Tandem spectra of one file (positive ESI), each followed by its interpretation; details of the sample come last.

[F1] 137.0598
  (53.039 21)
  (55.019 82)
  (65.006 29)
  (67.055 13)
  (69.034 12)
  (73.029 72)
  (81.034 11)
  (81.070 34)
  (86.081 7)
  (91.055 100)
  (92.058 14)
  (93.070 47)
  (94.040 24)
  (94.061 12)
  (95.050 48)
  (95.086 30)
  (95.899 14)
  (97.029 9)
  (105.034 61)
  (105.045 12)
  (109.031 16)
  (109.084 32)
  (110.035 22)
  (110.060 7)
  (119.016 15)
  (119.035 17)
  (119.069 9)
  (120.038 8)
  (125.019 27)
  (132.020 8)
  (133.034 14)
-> Neutral losses: CH4O to 105.034, C2H2O to 95.050, CO2 to 93.070, CH2O2 to 91.055. Small ions: 110.035 C4H4N3O+, 105.045 C6H5N2+, 97.029 C5H5O2+, 95.050 C6H7O+, 94.040 C4H4N3+, 93.070 C7H9+, 91.055 C7H7+, 81.070 C6H9+, 81.034 C5H5O+, 69.034 C4H5O+, 67.055 C5H7+. Retention 0.3 min.

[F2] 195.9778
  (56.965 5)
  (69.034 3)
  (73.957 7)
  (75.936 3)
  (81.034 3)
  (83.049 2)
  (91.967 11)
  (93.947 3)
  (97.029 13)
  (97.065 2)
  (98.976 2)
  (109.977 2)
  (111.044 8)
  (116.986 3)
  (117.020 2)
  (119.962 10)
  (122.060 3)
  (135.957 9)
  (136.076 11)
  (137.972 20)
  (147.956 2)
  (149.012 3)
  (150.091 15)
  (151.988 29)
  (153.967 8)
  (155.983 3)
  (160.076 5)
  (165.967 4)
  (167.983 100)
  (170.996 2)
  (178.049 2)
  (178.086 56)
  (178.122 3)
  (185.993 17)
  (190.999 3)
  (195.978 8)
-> Likely inorganic or metal-containing ion. (p = 0.80). Retention 0.3 min.

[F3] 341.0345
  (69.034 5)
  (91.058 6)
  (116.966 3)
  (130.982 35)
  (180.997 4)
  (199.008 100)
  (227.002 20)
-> Formula candidates: C15H15ClO5P+ (85% of fragment height). Retention 0.5 min.

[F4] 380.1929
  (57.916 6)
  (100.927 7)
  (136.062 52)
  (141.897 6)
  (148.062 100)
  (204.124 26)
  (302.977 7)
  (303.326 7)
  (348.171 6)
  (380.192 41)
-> Likely formula C17H25N5O5 ([M+H]+, ion C17H26N5O5+). (p = 0.73). Retention 1.5 min.
Annotated peaks: m/z 380.192 C17H26N5O5+ (precursor) | m/z 148.062 C6H6N5+ | m/z 136.062 C5H6N5+

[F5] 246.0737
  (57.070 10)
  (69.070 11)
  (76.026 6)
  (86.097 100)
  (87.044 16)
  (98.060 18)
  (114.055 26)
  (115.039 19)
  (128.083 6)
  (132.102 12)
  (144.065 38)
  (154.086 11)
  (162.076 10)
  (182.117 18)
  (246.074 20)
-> Ion formula C11H13NNaO4+; adduct and structure open. This ion alone may not settle the call. (p = 0.94). Retention 1.6 min.
Annotated peaks: m/z 246.074 C11H13NNaO4+ (precursor) | m/z 154.086 C8H12NO2+ loss of C3HNaO2 | m/z 144.065 C6H10NO3+ | m/z 115.039 C5H7O3+ | m/z 114.055 C5H8NO2+ | m/z 98.060 C5H8NO+ | m/z 87.044 C4H7O2+ | m/z 69.070 C5H9+ | m/z 57.070 C4H9+

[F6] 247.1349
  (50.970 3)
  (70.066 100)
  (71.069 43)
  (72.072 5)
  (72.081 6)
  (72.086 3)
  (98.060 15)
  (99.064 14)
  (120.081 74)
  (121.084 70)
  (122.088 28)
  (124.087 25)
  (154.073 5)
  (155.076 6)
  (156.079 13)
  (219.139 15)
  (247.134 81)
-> Neutral losses: CO to 219.139. Small ions: 124.087 C6H10N3+. Retention 2.3 min.

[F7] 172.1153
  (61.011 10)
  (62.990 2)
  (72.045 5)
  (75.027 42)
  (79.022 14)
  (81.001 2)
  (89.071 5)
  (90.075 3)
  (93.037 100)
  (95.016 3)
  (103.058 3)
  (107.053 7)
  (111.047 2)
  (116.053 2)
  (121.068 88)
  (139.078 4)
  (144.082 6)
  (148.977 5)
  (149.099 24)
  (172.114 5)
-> Small ions: 89.071 C3H9N2O+. Retention 2.5 min.

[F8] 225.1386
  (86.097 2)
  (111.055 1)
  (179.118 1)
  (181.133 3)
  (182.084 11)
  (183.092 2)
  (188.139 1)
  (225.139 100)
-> Likely formula C15H16N2 ([M+H]+, ion C15H17N2+). (p = 0.89). Retention 2.7 min.
Annotated peaks: m/z 225.139 C15H17N2+ (precursor) | m/z 183.092 C12H11N2+ loss of C3H6 | m/z 182.084 C12H10N2+• | m/z 86.097 C5H12N+
Chance of each structure for C15H16N2 [M+H]+: Marinoquinoline B, CC(C)Cc1nc2ccccc2c2cc[nH]c12 0.12 | CCC1c2ccccc2C2CC12c1cnc[nH]1 0.03 | other 0.85

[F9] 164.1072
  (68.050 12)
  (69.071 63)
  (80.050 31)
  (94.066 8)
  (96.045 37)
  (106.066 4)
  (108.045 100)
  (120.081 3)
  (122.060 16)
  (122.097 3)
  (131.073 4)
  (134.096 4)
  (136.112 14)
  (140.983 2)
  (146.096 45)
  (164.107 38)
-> Likely formula C10H13NO ([M+H]+, ion C10H14NO+). (p = 0.72). Retention 3.9 min.
Annotated peaks: m/z 164.107 C10H14NO+ (precursor) | m/z 146.096 C10H12N+ loss of H2O | m/z 136.112 C9H14N+ loss of CO | m/z 134.096 C9H12N+ loss of CH2O | m/z 122.060 C7H8NO+ loss of C3H6 | m/z 108.045 C6H6NO+ loss of C4H8 | m/z 106.066 C7H8N+ loss of C3H6O | m/z 96.045 C5H6NO+ loss of C5H8 | m/z 94.066 C6H8N+ loss of C4H6O | m/z 80.050 C5H6N+ loss of C5H8O | m/z 69.071 C5H9+ loss of C5H5NO | m/z 68.050 C4H6N+ loss of C6H8O
Chance of each structure for C10H13NO [M+H]+: 1-(3-methylbut-2-enyl)pyrrole-2-carbaldehyde, CC(C)=CCn1cccc1C=O 0.19 | other 0.81

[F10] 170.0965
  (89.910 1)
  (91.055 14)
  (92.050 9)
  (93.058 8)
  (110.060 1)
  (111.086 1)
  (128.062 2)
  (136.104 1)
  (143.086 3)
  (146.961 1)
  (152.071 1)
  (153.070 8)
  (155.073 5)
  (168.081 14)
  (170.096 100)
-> Ion formula C12H12N+; adduct and structure open. May be an in-source fragment. (p = 1.00). Retention 4.0 min.
Annotated peaks: m/z 170.096 C12H12N+ (precursor) | m/z 155.073 C11H9N+• | m/z 153.070 C12H9+ loss of NH3 | m/z 143.086 C11H11+ loss of HCN | m/z 128.062 C10H8+• | m/z 93.058 C6H7N+• | m/z 92.050 C6H6N+ loss of C6H6 | m/z 91.055 C7H7+ loss of C5H5N

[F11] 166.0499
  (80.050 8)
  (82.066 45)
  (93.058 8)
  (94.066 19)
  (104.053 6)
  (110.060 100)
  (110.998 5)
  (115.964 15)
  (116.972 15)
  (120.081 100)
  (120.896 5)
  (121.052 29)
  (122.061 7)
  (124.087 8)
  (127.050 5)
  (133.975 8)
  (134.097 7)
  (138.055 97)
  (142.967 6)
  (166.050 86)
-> Ion formula C8H8NO3+; adduct and structure open. (p = 1.00). Retention 4.2 min.
Annotated peaks: m/z 166.050 C8H8NO3+ (precursor) | m/z 138.055 C7H8NO2+ loss of CO | m/z 122.061 C7H8NO+ loss of CO2 | m/z 121.052 C7H7NO+• | m/z 110.060 C6H8NO+ loss of C2O2 | m/z 94.066 C6H8N+ loss of C2O3 | m/z 82.066 C5H8N+ loss of C3O3 | m/z 80.050 C5H6N+ loss of C3H2O3

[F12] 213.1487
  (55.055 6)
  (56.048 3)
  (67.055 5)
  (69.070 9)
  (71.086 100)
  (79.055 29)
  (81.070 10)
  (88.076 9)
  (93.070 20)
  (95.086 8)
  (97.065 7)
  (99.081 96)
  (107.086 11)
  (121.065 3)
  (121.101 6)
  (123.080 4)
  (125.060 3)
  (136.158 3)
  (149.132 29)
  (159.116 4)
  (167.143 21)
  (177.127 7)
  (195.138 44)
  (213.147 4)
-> Likely formula C12H20O3 ([M+H]+, ion C12H21O3+). (p = 0.80). Retention 4.3 min.
Annotated peaks: m/z 213.147 C12H21O3+ (precursor) | m/z 195.138 C12H19O2+ loss of H2O | m/z 177.127 C12H17O+ loss of 2 H2O | m/z 167.143 C11H19O+ loss of CH2O2 | m/z 149.132 C11H17+ loss of CH2O2 + H2O | m/z 123.080 C8H11O+ loss of C4H10O2 | m/z 121.101 C9H13+ loss of C3H8O3 | m/z 107.086 C8H11+ | m/z 99.081 C6H11O+ | m/z 97.065 C6H9O+ | m/z 95.086 C7H11+ | m/z 93.070 C7H9+ | m/z 81.070 C6H9+ | m/z 79.055 C6H7+ | m/z 71.086 C5H11+ | m/z 69.070 C5H9+ | m/z 67.055 C5H7+ | m/z 55.055 C4H7+

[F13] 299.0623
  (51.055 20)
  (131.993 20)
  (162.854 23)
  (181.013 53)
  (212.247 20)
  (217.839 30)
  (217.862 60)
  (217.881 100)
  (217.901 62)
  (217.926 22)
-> Likely inorganic or metal-containing ion. (p = 0.65). Retention 4.7 min.

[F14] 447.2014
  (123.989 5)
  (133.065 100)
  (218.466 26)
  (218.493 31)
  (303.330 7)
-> Tentative composition C24H31O8+. (p = 0.89). Retention 4.8 min.
Annotated peaks: m/z 133.065 C9H9O+

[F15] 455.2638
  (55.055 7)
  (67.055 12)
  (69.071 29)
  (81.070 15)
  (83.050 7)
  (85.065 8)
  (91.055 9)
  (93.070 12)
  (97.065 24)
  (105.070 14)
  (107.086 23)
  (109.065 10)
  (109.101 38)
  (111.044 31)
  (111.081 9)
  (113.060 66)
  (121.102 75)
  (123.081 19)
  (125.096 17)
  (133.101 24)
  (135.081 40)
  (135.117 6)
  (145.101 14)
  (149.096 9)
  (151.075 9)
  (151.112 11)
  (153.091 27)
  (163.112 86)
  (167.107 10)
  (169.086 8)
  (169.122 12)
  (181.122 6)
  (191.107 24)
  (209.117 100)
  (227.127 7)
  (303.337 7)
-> Likely formula C24H38O8 ([M+H]+, ion C24H39O8+). (p = 0.77). Retention 4.9 min.
Annotated peaks: m/z 227.127 C12H19O4+ | m/z 209.117 C12H17O3+ | m/z 191.107 C12H15O2+ | m/z 181.122 C11H17O2+ | m/z 169.122 C10H17O2+ | m/z 169.086 C9H13O3+ | m/z 167.107 C10H15O2+ | m/z 163.112 C11H15O+ | m/z 153.091 C9H13O2+ | m/z 151.112 C10H15O+ | m/z 151.075 C9H11O2+ | m/z 149.096 C10H13O+ | m/z 145.101 C11H13+ | m/z 135.117 C10H15+ | m/z 135.081 C9H11O+ | m/z 133.101 C10H13+ | m/z 125.096 C8H13O+ | m/z 123.081 C8H11O+ | m/z 121.102 C9H13+ | m/z 113.060 C6H9O2+ | m/z 111.081 C7H11O+ | m/z 111.044 C6H7O2+ | m/z 109.101 C8H13+ | m/z 109.065 C7H9O+ | m/z 107.086 C8H11+ | m/z 105.070 C8H9+ | m/z 97.065 C6H9O+ | m/z 93.070 C7H9+ | m/z 91.055 C7H7+ | m/z 85.065 C5H9O+ | m/z 83.050 C5H7O+ | m/z 81.070 C6H9+ | m/z 69.071 C5H9+ | m/z 67.055 C5H7+ | m/z 55.055 C4H7+
Chance of each structure: Botcinin b, CCCCCCC(O)C=CC(=O)OC1C(C)OC2(C)C(OC(C)=O)C(C)C(=O)OC2C1C as [M+H]+ 0.11 | CCCCCCC(O)C=CC(=O)OC1C(C)C(O)C2(C)OC1(C)C1(C)OC(=O)C(C)C2O1 as [M+H]+ 0.06 | 3-O-acetylhomobotcinolide, CCCCCCC(O)C=CC(=O)OC1C(C)OC(=O)C(C)C(OC(C)=O)C(C)(O)C(O)C1C as [M+H-H2O]+ 0.04 | other 0.79

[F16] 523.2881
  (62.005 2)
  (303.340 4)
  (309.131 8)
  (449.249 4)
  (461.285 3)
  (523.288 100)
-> Ion formula C26H44NaO9+; adduct and structure open. Retention 5.4 min.

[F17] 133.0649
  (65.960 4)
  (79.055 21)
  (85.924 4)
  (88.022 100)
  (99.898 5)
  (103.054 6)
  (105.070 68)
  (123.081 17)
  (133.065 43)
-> Ion formula C9H9O+; adduct and structure open. Retention 5.5 min.

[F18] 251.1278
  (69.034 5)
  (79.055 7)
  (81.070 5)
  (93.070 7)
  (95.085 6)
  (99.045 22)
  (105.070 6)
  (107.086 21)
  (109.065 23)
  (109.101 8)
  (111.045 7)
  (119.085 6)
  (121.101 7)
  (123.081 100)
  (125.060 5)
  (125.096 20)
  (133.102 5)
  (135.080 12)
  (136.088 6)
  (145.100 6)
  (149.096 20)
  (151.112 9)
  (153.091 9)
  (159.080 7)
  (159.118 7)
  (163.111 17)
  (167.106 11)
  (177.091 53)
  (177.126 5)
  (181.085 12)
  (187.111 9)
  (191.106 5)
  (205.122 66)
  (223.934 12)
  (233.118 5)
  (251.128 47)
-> Likely formula C14H18O4 ([M+H]+, ion C14H19O4+). (p = 0.81). Retention 5.6 min.
Annotated peaks: m/z 251.128 C14H19O4+ (precursor) | m/z 233.118 C14H17O3+ loss of H2O | m/z 205.122 C13H17O2+ loss of CH2O2 | m/z 187.111 C13H15O+ loss of CH2O2 + H2O | m/z 181.085 C10H13O3+ loss of C4H6O | m/z 177.091 C11H13O2+ loss of C3H6O2 | m/z 167.106 C10H15O2+ loss of C4H4O2 | m/z 163.111 C11H15O+ loss of C3H4O3 | m/z 159.118 C12H15+ loss of C2H4O4 | m/z 159.080 C11H11O+ loss of C3H8O3 | m/z 153.091 C9H13O2+ loss of C5H6O2 | m/z 151.112 C10H15O+ | m/z 149.096 C10H13O+ | m/z 135.080 C9H11O+ | m/z 133.102 C10H13+ | m/z 125.096 C8H13O+ | m/z 125.060 C7H9O2+ | m/z 123.081 C8H11O+ | m/z 121.101 C9H13+ | m/z 119.085 C9H11+ | m/z 111.045 C6H7O2+ | m/z 109.101 C8H13+ | m/z 109.065 C7H9O+ | m/z 107.086 C8H11+ | m/z 105.070 C8H9+ | m/z 99.045 C5H7O2+ | m/z 95.085 C7H11+ | m/z 93.070 C7H9+ | m/z 81.070 C6H9+ | m/z 79.055 C6H7+ | m/z 69.034 C4H5O+

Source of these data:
Listed for the study as a whole: Botrytis cinerea, Bacillus subtilis
Mass spectrometer: Q Exactive HF
Run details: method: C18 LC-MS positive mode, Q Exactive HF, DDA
Title: Botrytis-Bacillus - Interaction
Tags: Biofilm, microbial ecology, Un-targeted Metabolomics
